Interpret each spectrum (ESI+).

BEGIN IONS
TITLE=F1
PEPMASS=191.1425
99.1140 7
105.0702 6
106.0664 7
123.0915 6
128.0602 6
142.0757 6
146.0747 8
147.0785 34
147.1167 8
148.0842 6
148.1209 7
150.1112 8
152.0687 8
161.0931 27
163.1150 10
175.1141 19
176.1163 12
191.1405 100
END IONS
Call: By mass alone: 147.1167 C11H15+, 123.0915 C7H11N2+, 105.0702 C8H9+. Elutes at 7.7 min.

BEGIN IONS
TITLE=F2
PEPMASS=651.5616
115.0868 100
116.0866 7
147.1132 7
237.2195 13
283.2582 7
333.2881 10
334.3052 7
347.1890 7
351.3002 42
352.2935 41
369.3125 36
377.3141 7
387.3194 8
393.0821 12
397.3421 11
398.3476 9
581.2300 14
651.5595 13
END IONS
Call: By mass alone: 115.0868 C5H11N2O+. Elutes at 7.7 min.

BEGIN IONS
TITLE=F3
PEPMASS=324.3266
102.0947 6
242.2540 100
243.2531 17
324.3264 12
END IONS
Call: Ion formula C21H42NO+; adduct and structure open. This scan alone may not settle the call. Much of the strong signal is not assigned to this ion. Elutes at 8.0 min.

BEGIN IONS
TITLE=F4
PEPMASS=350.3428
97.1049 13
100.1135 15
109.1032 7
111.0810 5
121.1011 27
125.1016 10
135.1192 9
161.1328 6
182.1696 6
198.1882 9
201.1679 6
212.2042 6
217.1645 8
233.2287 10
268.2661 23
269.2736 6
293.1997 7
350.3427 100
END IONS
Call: Best ion formula, uncertain: C23H44NO+. The call may need more than this one scan. Elutes at 8.2 min.

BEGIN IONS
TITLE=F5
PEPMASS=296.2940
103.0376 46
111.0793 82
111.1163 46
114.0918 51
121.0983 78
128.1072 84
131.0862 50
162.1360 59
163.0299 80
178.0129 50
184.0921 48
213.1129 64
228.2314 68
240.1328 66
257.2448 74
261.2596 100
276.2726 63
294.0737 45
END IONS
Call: Precursor loses C5H8 to 228.2314. By mass alone: 114.0918 C6H12NO+, 111.1163 C8H15+. Elutes at 7.7 min.

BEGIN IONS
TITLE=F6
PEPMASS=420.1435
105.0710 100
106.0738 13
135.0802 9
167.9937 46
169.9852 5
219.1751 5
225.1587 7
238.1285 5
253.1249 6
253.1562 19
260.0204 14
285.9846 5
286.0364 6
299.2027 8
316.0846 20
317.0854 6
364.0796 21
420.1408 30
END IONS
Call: Precursor loses C4H8 to 364.0796. Formula candidates: C16H26N3O8S+ 0.08. Elutes at 7.8 min.

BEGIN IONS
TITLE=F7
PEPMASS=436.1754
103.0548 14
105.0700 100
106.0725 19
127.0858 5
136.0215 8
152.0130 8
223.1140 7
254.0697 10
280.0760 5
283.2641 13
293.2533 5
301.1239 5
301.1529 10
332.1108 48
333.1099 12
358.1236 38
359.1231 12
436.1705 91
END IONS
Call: By mass alone: 105.0700 C8H9+, 103.0548 C8H7+. Elutes at 7.8 min.

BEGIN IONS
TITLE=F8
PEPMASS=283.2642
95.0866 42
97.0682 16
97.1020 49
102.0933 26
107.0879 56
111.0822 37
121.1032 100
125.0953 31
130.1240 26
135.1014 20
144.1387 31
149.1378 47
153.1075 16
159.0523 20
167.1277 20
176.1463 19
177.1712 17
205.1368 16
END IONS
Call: Ion formula C18H35O2+; adduct and structure open. This scan alone may not settle the call. Much of the strong signal is not assigned to this ion. Elutes at 7.8 min.

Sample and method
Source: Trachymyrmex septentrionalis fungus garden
MS platform: maXis
Method: C18 UHPLC, maXis Q-TOF ESI
Material: fungus garden
Extract: DCM:MeOH 2:1
Data set: 20180213 NSF FGA metadata MassIVE
Tags: Fungus-growing Ants, Trachymyrmex septentrionalis
